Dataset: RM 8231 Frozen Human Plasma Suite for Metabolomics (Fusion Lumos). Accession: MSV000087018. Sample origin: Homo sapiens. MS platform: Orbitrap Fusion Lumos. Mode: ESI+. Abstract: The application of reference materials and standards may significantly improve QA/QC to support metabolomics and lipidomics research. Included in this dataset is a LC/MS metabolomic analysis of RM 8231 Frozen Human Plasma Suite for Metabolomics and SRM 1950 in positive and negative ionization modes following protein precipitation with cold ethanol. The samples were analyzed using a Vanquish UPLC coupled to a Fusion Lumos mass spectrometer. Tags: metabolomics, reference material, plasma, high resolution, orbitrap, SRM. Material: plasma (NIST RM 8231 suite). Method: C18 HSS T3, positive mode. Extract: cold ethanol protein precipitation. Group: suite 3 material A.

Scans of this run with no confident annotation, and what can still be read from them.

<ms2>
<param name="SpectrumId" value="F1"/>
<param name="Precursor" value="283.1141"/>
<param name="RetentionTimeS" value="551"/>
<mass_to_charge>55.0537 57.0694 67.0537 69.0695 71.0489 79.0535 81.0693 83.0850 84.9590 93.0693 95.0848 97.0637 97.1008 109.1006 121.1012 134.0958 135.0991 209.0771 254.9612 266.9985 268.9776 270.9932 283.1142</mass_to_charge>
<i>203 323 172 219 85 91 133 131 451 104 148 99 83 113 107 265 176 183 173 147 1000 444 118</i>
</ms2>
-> Tentative composition C12H20NaO6+. The call may need more than this one scan.

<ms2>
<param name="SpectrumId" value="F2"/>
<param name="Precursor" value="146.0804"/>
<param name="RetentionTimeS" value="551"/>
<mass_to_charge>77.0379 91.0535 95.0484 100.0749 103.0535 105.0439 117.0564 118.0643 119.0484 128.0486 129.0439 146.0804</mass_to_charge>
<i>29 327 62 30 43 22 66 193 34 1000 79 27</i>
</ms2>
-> The ion is C6H12NO3+. Another ion of the same compound would help confirm this. Some main peaks are unassigned, so the spectrum may be mixed.

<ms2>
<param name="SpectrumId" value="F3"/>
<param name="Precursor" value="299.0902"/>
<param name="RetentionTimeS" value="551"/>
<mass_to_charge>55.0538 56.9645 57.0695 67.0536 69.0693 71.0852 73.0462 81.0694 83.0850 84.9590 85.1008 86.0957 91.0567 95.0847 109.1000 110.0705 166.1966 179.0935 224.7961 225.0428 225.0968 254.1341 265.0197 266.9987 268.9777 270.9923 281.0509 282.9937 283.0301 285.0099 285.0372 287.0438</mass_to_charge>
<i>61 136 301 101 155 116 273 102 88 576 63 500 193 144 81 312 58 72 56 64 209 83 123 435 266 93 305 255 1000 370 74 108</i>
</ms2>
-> Small ions: 110.0705 C5H8N3+, 95.0847 C7H11+, 86.0957 C5H12N+, 85.1008 C6H13+, 83.0850 C6H11+, 81.0694 C6H9+, 71.0852 C5H11+, 69.0693 C5H9+, 67.0536 C5H7+, 57.0695 C4H9+, 55.0538 C4H7+.

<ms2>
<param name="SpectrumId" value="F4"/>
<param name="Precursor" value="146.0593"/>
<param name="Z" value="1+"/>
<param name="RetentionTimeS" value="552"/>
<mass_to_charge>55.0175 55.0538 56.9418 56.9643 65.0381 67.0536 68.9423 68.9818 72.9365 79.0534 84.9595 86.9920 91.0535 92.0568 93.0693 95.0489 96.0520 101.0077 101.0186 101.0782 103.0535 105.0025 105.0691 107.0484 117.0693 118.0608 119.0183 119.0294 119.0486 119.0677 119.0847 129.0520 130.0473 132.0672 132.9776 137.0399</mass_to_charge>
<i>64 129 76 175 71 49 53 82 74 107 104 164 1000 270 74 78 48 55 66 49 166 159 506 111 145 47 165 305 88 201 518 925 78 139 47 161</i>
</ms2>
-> The ion is C9H8NO+. This scan alone may not settle the call. Some main peaks are unassigned, so the spectrum may be mixed.

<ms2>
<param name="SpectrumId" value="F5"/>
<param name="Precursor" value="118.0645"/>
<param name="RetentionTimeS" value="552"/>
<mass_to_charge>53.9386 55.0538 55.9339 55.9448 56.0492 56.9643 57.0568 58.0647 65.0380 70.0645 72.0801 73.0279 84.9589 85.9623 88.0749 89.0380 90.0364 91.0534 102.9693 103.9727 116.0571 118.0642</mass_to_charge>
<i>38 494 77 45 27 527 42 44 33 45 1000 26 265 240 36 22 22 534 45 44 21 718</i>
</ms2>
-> Tentative composition C8H8N+. Some main peaks are unassigned, so the spectrum may be mixed.

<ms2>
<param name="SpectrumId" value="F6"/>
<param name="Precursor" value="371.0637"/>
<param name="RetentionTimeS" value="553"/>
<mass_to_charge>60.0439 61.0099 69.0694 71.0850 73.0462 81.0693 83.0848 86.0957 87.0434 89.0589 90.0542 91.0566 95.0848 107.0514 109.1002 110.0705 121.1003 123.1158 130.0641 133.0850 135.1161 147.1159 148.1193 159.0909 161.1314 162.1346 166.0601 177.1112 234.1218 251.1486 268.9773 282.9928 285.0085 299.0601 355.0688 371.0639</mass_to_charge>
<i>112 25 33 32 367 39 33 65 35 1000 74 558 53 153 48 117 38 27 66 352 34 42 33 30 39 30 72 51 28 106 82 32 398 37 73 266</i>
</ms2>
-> Likely siloxane background ion. This scan alone may not settle the call. Estimated probability 0.93.

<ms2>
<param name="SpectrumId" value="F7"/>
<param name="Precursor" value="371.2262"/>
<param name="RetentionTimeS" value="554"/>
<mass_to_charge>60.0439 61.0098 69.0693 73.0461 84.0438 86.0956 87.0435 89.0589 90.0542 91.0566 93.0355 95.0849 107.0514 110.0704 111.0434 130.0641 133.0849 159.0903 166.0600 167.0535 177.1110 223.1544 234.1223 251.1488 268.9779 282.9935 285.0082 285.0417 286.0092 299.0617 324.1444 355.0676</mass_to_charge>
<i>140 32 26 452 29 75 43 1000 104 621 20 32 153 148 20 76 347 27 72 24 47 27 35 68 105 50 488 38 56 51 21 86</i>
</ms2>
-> [M+H]+ of C16H34O9, probably Octaethylene glycol, OCCOCCOCCOCCOCCOCCOCCOCCO. Some main peaks are unassigned, so the spectrum may be mixed.

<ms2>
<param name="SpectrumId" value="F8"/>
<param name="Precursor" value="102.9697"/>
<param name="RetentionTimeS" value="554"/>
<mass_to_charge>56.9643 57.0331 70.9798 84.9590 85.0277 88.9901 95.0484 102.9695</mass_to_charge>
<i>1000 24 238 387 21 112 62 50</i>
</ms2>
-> Probably not a sample metabolite as such: calcium adduct ion, CaCH3O3+. Estimated probability 0.91.

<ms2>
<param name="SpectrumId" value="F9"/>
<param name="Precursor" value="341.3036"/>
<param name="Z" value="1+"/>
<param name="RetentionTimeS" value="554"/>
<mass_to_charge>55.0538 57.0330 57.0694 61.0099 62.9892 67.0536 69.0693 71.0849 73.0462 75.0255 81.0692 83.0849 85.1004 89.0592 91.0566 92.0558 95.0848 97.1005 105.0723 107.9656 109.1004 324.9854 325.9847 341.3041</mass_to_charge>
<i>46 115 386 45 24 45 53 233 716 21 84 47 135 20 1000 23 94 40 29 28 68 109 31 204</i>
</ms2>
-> The ion is C21H41O3+. This scan alone may not settle the call. Some main peaks are unassigned, so the spectrum may be mixed.

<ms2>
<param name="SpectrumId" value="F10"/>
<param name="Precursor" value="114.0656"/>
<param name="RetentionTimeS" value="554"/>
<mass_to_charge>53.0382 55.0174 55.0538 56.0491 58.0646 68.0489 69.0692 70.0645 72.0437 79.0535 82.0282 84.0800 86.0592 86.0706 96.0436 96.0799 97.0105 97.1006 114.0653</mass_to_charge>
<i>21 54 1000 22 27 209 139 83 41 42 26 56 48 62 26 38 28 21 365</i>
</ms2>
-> The ion is C4H8N3O+.

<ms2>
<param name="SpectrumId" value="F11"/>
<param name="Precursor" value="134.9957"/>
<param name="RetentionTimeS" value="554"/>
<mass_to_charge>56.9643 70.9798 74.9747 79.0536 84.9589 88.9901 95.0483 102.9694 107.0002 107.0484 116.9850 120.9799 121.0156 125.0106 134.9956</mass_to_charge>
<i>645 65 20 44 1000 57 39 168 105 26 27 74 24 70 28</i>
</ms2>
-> Probably not a sample metabolite as such: calcium adduct ion, CaC2H7O4+. Estimated probability 0.78.

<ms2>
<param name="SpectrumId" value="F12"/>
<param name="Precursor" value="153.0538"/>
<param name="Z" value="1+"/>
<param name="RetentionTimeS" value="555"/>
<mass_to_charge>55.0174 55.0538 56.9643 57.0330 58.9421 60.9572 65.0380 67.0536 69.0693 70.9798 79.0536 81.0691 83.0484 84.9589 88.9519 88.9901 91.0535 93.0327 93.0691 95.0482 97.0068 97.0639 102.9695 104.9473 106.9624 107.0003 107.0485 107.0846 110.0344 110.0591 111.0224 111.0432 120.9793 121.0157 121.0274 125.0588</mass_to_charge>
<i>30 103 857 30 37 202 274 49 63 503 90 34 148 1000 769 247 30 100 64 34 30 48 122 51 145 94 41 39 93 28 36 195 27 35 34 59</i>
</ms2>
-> Tentative composition C8H9O3+. Some main peaks are unassigned, so the spectrum may be mixed.

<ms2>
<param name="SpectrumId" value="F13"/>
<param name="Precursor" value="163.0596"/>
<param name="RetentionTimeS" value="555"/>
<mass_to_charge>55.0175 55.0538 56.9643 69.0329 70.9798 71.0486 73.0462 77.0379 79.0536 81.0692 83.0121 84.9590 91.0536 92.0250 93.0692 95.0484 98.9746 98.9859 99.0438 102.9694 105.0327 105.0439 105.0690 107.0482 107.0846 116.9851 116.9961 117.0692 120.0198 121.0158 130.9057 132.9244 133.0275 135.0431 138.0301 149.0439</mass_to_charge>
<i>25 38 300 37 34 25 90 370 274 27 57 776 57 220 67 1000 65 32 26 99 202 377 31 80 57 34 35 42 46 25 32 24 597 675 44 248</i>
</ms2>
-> Tentative composition C6H11O5+.

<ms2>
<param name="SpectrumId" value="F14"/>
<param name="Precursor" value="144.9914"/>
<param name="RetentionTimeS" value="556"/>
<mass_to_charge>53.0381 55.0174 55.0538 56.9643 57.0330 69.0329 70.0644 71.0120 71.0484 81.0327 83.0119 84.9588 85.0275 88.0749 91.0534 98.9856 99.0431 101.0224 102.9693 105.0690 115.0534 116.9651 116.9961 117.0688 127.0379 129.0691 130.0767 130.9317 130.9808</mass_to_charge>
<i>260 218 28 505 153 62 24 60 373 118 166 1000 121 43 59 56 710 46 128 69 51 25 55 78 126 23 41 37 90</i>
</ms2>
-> Small ions: 83.0119 C4H3O2+, 71.0120 C3H3O2+.

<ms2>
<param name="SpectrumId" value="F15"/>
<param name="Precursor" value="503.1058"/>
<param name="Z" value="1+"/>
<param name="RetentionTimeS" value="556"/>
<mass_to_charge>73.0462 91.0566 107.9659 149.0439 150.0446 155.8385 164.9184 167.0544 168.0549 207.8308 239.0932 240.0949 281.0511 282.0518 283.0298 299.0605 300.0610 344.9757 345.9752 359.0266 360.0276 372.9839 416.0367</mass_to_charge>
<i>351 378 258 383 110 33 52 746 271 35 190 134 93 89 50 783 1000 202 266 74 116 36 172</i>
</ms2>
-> Likely siloxane background ion. Estimated probability 0.95.
